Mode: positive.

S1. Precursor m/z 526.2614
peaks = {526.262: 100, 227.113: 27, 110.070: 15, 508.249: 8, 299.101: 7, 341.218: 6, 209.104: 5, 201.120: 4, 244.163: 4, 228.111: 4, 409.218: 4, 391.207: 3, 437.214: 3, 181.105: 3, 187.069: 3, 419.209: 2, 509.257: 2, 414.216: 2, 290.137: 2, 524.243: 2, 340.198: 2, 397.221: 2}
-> Tentatively CC(C)CC(NC(=O)CNC(=O)C(N)CCC(=O)O)C(=O)NC(Cc1cnc[nH]1)C(=O)NC(C)C(=O)O or a related isomer (C22H35N7O8, [M+H]+). Likely class: Polypeptides. This scan alone may not settle the call. Elutes at 0.9 min.
Ranked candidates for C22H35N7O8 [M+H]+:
  0.22 CC(C)CC(NC(=O)CNC(=O)C(N)CCC(=O)O)C(=O)NC(Cc1cnc[nH]1)C(=O)NC(C)C(=O)O
  0.03 CCC(C)C(NC(=O)CNC(=O)C(N)CCC(=O)O)C(=O)NC(Cc1cnc[nH]1)C(=O)NC(C)C(=O)O (in silico)
  0.75 none of these

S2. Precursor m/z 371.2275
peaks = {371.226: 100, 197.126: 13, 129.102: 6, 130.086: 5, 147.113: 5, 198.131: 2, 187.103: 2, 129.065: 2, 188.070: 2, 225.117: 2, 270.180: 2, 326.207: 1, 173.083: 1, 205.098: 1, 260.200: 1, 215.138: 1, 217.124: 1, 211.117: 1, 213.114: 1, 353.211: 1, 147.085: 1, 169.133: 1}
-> Tentative composition C17H31N4O5+. This scan alone may not settle the call. Elutes at 0.9 min.

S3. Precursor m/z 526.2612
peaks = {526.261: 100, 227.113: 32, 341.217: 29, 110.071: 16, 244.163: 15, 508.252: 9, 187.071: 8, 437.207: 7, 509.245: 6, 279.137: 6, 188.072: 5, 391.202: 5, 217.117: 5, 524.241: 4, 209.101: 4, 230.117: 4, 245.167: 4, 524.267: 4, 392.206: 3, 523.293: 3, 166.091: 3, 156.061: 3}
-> Tentatively CC(C)CC(NC(=O)CNC(=O)C(N)CCC(=O)O)C(=O)NC(Cc1cnc[nH]1)C(=O)NC(C)C(=O)O or a related isomer (C22H35N7O8, [M+H]+). Likely class: Polypeptides. This scan alone may not settle the call. Elutes at 1.0 min.
Ranked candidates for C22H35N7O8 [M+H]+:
  0.22 CC(C)CC(NC(=O)CNC(=O)C(N)CCC(=O)O)C(=O)NC(Cc1cnc[nH]1)C(=O)NC(C)C(=O)O
  0.03 CCC(C)C(NC(=O)CNC(=O)C(N)CCC(=O)O)C(=O)NC(Cc1cnc[nH]1)C(=O)NC(C)C(=O)O (in silico)
  0.75 none of these

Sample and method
Sample origin: Staphylococcus epidermidis
Instrument: maXis
Run details: material: bacterial culture supernatant extract; medium: Tryptic Soy Broth; extract: methanol; setting: healthy human skin isolate
Dataset: Staphylococcus healthy skin isolates
